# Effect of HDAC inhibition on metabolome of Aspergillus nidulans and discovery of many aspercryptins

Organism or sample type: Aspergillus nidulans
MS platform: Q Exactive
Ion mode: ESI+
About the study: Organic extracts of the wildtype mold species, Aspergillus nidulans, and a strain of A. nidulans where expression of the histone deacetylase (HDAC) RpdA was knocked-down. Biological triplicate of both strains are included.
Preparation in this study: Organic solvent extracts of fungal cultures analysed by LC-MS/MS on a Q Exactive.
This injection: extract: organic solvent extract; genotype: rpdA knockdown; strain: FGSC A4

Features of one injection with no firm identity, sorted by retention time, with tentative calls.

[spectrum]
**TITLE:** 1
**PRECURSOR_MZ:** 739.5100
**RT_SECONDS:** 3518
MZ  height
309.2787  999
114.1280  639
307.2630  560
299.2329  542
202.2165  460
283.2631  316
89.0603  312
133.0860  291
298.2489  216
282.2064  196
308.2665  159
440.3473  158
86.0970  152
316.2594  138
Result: By mass alone: 133.0860 C6H13O3+, 114.1280 C7H16N+, 89.0603 C4H9O2+, 86.0970 C5H12N+. Often a marker: 133.0860 (polyethylene glycol unit), 89.0603 (polyethylene glycol unit), 86.0970 (leucine or isoleucine immonium); isomers are possible. No formula scored well. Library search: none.

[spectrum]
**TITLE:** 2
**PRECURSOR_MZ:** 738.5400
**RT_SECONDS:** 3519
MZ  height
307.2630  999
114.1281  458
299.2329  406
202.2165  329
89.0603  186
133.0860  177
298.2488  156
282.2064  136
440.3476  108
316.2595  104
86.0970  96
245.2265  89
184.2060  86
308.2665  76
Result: By mass alone: 133.0860 C6H13O3+, 114.1281 C7H16N+, 89.0603 C4H9O2+, 86.0970 C5H12N+. Often a marker: 133.0860 (polyethylene glycol unit), 89.0603 (polyethylene glycol unit); isomers are possible. No formula scored well. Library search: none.

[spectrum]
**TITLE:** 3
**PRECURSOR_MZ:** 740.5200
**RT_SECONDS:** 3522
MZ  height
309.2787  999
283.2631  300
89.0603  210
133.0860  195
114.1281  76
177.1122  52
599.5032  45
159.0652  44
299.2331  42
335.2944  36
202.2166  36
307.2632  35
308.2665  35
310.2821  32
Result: By mass alone: 133.0860 C6H13O3+, 114.1281 C7H16N+, 89.0603 C4H9O2+. Often a marker: 133.0860 (polyethylene glycol unit), 89.0603 (polyethylene glycol unit); isomers are possible. No formula scored well. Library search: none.

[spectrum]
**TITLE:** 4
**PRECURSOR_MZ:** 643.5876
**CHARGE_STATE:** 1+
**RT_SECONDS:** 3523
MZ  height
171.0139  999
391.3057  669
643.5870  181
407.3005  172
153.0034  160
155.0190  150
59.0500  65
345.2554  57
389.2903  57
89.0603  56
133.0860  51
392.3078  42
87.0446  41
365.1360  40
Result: By mass alone: 133.0860 C6H13O3+, 89.0603 C4H9O2+. No formula scored well. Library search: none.

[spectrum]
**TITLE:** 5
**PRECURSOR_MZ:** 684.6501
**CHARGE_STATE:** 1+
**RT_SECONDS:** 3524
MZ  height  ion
282.2791  999  C18H36NO+
283.2632  997  C18H35O2+
666.6385  680
60.0452  474  C2H6NO+
264.2686  425  C18H34N+
300.2897  407  C18H38NO2+
284.2668  250
297.2796  237  C19H37O2+
89.0603  220
648.6288  196  C42H82NO3+ loss of 2 H2O
133.0861  176
391.3060  150
296.2666  146
295.2632  136  C19H35O2+
Result: C42H86NO5+; most likely C42H85NO5 as [M+H]+. No structure assigned. Likely class: Sphingolipids. (p = 0.95)

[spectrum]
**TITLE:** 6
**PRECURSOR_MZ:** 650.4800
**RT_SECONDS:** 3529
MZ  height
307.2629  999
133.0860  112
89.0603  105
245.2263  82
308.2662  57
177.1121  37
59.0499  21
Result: By mass alone: 133.0860 C6H13O3+, 89.0603 C4H9O2+. No formula scored well. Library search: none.

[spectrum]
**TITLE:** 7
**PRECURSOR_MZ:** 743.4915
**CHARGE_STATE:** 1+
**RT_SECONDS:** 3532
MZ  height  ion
601.5190  999
114.1281  966  C7H16N+
602.5223  607
299.2330  475
310.2821  281
309.2788  236
298.2488  184
311.2847  183
89.0603  156
440.3479  153  C22H44N6O3+•
316.2594  124
202.2166  124  C12H28NO+
86.0970  123  C5H12N+
95.0860  116  C7H11+
Result: Ion formula probably C36H67N6O10+. (p = 0.53)

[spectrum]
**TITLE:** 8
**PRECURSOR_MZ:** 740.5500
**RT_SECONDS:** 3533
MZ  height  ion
309.2788  999  C20H37O2+
89.0603  202  C4H9O2+
133.0861  194  C6H13O3+
283.2632  118  C18H35O2+
310.2822  51
177.1123  48  C8H17O4+
599.5034  45
114.1281  42
335.2947  32
247.2421  30
307.2634  23
Result: C38H78NO12+; most likely C38H74O12 as [M+NH4]+. No structure assigned. (p = 0.79).
Possible structures for C38H74O12 [M+NH4]+ (probability): CCCCCCCCC=CCCCCCCCC(=O)OCCOCCOCCOCCOCCOCCOCCOCCOCCOCCO (in silico): 0.16; something else: 0.84

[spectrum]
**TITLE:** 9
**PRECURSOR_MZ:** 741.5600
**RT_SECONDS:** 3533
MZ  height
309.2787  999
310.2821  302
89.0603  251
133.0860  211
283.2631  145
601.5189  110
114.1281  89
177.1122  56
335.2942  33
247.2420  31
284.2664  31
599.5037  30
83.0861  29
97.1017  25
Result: By mass alone: 133.0860 C6H13O3+, 114.1281 C7H16N+, 89.0603 C4H9O2+. Often a marker: 133.0860 (polyethylene glycol unit), 89.0603 (polyethylene glycol unit); isomers are possible. No formula scored well. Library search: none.

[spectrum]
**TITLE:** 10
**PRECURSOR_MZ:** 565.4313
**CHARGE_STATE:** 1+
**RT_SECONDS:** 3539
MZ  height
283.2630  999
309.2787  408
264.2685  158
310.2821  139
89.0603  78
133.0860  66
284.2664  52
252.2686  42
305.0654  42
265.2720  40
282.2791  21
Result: C30H61O9+; most likely C30H60O9 as [M+H]+. No structure assigned.

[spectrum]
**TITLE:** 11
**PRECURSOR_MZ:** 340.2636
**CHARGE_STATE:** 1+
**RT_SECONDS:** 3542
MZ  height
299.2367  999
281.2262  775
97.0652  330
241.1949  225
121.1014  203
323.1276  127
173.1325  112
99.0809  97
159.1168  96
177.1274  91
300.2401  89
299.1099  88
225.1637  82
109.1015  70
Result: Ion formula probably C23H34NO+.

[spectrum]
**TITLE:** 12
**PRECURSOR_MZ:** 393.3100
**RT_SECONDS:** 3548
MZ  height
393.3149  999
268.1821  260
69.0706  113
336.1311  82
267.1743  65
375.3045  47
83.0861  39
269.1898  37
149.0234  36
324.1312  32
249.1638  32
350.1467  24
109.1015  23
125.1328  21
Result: By mass alone: 149.0234 C8H5O3+, 125.1328 C9H17+, 109.1015 C8H13+, 83.0861 C6H11+, 69.0706 C5H9+. No formula scored well. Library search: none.

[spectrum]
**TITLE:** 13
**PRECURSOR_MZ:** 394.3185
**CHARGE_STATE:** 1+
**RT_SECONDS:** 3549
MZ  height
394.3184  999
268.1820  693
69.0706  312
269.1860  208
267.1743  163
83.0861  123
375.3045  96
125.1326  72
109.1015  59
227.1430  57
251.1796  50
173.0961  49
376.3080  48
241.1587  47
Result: Ion formula probably C28H41O+. The selected precursor is its M+1 isotope peak.

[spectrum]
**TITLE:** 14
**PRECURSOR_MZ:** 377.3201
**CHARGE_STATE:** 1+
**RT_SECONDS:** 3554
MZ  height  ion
377.3203  999  C28H41+ precursor
69.0706  902  C5H9+
251.1793  375  C19H23+ loss of C9H18
83.0861  334  C6H11+
253.1950  270  C19H25+ loss of C9H16
125.1326  239  C9H17+
293.2262  221
252.1871  180  C19H24+•
183.1169  145  C14H15+ loss of C14H26
57.0707  135  C4H9+
81.0704  115  C6H9+
157.1012  90  C12H13+
307.2418  71
199.1480  66  C15H19+ loss of C13H22
Result: C28H41+; most likely C28H44O2 as [M+H-2H2O]+. No structure assigned. Likely class: Steroids and steroid derivatives. (p = 0.83).
Possible structures for C28H44O2 [M+H-2H2O]+ (probability): 5,6-Epoxyergosterol, CC(C)C(C)C=CC(C)C1CCC2C3=CC4OC45CC(O)CCC5(C)C3CCC21C: 0.15; CC(C)C(C)C=CC(C)C1CCC2C3=CCC4(O)CC(O)CCC4(C)C3=CCC21C (in silico): 0.04; CC(C)C(C)C=CC(C)C1CCC2C3=CC(O)C4=CC(O)CCC4(C)C3CCC21C (in silico): 0.04; something else: 0.77

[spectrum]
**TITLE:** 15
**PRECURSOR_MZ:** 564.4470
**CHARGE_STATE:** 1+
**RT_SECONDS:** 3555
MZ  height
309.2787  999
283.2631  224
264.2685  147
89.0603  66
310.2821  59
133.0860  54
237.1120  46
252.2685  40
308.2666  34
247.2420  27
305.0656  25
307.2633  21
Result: Ion formula C30H62NO8+; adduct and structure open.

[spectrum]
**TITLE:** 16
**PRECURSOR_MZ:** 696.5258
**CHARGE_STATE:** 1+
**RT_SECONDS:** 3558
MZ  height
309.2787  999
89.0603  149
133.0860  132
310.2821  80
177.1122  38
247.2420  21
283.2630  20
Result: Ion formula C36H74NO11+; adduct and structure open.

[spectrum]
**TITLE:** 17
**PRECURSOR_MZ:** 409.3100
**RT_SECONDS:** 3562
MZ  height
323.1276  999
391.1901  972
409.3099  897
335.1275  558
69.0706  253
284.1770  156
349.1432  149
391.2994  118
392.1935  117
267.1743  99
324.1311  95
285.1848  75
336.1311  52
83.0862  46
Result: Mass differences fit H2O to 391.2994. By mass alone: 69.0706 C5H9+. No formula scored well. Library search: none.

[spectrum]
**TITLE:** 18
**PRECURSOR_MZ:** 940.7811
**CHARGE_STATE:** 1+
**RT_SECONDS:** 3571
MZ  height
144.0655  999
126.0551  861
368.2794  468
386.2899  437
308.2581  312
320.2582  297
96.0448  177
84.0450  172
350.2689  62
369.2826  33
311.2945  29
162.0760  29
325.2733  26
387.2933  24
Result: By mass alone: 144.0655 C6H10NO3+, 126.0551 C6H8NO2+, 96.0448 C5H6NO+, 84.0450 C4H6NO+. Often a marker: 84.0450 (glutamate or glutamine fragment); isomers are possible. No formula scored well. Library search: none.

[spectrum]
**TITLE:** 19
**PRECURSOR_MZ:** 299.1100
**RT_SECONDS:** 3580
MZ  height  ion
299.1100  999  C12H20NaO7+ precursor
281.2263  103
211.0578  48  C8H12NaO5+ loss of C4H8O2
241.1951  43
121.1014  42  C9H13+ loss of C3H7NaO7
271.0786  36
95.0860  33  C7H11+
173.1325  27
81.0705  27  C6H9+
97.1017  26  C7H13+
109.1015  26  C8H13+ loss of C4H7NaO7
97.0653  26  C6H9O+
123.1171  24  C9H15+ loss of C3H5NaO7
83.0861  23  C6H11+
Result: Ion formula C12H20NaO7+; adduct and structure open. (p = 0.93)

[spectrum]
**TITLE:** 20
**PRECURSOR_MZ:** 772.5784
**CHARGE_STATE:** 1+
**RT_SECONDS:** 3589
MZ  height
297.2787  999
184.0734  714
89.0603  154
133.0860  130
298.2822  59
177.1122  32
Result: By mass alone: 133.0860 C6H13O3+, 89.0603 C4H9O2+. Often a marker: 89.0603 (polyethylene glycol unit); isomers are possible. No formula scored well. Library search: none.

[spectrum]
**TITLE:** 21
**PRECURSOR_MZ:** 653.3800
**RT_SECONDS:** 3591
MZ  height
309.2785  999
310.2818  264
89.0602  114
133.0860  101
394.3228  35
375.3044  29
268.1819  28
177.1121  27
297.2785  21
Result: By mass alone: 133.0860 C6H13O3+, 89.0602 C4H9O2+. No formula scored well. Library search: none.

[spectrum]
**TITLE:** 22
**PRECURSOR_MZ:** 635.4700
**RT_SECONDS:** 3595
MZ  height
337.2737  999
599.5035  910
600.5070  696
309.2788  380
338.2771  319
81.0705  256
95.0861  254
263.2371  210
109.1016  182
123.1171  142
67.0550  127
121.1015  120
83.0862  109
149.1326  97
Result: By mass alone: 149.1326 C11H17+, 123.1171 C9H15+, 121.1015 C9H13+, 109.1016 C8H13+, 95.0861 C7H11+, 83.0862 C6H11+, 81.0705 C6H9+, 67.0550 C5H7+. No formula scored well. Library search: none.

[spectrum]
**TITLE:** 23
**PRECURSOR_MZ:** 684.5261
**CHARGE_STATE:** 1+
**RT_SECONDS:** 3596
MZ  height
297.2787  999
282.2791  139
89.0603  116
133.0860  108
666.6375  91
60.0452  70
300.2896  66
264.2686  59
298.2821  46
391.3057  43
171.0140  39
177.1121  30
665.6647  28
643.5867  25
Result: C35H74NO11+; most likely C35H70O11 as [M+NH4]+. No structure assigned.

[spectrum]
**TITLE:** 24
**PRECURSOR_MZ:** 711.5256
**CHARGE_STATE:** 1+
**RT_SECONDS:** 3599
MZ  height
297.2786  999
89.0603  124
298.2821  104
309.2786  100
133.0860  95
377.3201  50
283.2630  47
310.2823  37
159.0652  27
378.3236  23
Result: Ion formula probably C37H75O12+. This ion alone may not settle the call.

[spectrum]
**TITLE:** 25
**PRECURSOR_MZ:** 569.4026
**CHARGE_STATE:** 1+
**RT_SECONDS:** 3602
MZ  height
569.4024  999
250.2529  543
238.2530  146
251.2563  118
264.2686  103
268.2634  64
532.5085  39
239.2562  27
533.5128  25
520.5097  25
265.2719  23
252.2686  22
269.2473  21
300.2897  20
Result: Ion formula probably C30H58NaO8+. This ion alone may not settle the call.

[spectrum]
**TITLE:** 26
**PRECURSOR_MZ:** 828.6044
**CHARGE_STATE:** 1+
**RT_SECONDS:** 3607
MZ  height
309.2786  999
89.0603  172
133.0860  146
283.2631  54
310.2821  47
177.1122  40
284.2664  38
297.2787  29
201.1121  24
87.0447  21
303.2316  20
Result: Ion formula C42H86NO14+; adduct and structure open.

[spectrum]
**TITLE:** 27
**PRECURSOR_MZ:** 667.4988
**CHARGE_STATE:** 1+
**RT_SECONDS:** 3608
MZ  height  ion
297.2788  999  C19H37O2+
171.0140  621  C3H7O8+
391.3058  241  C21H43O6+
155.0191  102  C3H7O7+
89.0603  101  C4H9O2+
153.0034  93  C3H5O7+
392.3083  83
133.0861  80  C6H13O3+
309.2787  73  C20H37O2+
298.2823  69
407.3010  58  C21H43O7+
172.0130  45
643.5876  37
310.2823  27
Result: Ion formula probably C35H71O11+. This ion alone may not settle the call. (p = 0.85)

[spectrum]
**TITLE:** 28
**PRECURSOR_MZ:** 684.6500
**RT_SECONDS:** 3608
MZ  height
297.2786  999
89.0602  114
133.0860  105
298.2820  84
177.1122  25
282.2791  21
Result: Ion formula probably C42H86NO5+.

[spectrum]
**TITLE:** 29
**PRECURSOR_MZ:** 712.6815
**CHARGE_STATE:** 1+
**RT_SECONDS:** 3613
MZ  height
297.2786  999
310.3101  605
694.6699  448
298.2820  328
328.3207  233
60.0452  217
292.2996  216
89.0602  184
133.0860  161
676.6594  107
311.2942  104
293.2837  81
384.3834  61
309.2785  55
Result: Ion formula C44H90NO5+; adduct and structure open.
